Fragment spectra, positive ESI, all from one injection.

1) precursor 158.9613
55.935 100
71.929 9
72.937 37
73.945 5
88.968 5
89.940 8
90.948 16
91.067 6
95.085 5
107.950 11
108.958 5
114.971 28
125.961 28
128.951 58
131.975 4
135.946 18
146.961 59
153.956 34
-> Likely inorganic or metal-containing ion. Retention time: 3.8 min.

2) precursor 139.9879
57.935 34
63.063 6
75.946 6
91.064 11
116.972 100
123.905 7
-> Likely inorganic or metal-containing ion. This scan alone may not settle the call. Retention time: 3.8 min.

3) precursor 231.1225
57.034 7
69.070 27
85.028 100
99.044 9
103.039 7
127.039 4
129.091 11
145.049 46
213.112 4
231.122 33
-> Ion C11H19O5+, likely [M+H]+ of C11H18O5; structure open. Retention time: 3.9 min.
Fragment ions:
231.122: C11H19O5+ (precursor)
213.112: C11H17O4+
145.049: C6H9O4+
129.091: C7H13O2+
127.039: C6H7O3+
103.039: C4H7O3+
99.044: C5H7O2+
85.028: C4H5O2+
69.070: C5H9+
57.034: C3H5O+

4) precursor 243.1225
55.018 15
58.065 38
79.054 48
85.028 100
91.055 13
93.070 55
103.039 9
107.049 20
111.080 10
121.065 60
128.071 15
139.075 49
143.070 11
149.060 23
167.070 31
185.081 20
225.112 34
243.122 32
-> Ion formula probably C12H19O5+. Retention time: 3.9 min.
Fragment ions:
243.122: C12H19O5+ (precursor)
225.112: C12H17O4+
185.081: C9H13O4+
167.070: C9H11O3+
149.060: C9H9O2+
143.070: C7H11O3+
139.075: C8H11O2+
121.065: C8H9O+
111.080: C7H11O+
107.049: C7H7O+
103.039: C4H7O3+
93.070: C7H9+
91.055: C7H7+
85.028: C4H5O2+
79.054: C6H7+
55.018: C3H3O+

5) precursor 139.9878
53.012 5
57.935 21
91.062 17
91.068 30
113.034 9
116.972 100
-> Likely inorganic or metal-containing ion. This scan alone may not settle the call. Retention time: 3.9 min.

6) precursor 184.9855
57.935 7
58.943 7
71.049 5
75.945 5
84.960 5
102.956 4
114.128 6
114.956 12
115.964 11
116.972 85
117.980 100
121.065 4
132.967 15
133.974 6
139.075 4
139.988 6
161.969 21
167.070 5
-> Likely inorganic or metal-containing ion. Retention time: 3.9 min.

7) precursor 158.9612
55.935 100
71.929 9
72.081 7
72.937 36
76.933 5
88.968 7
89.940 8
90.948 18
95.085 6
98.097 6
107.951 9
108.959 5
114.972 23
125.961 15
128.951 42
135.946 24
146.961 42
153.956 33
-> Likely inorganic or metal-containing ion. Retention time: 4.0 min.

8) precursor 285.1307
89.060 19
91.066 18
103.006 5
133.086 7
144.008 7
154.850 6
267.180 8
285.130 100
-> The ion is C12H22NaO6+. This ion alone may not settle the call. Retention time: 4.0 min.

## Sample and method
Source: Mus musculus
MS platform: Q Exactive
Sample: genotype: wild type; extract: 70% methanol; material: blood serum
Data set: BAAT knockout mouse metabolome
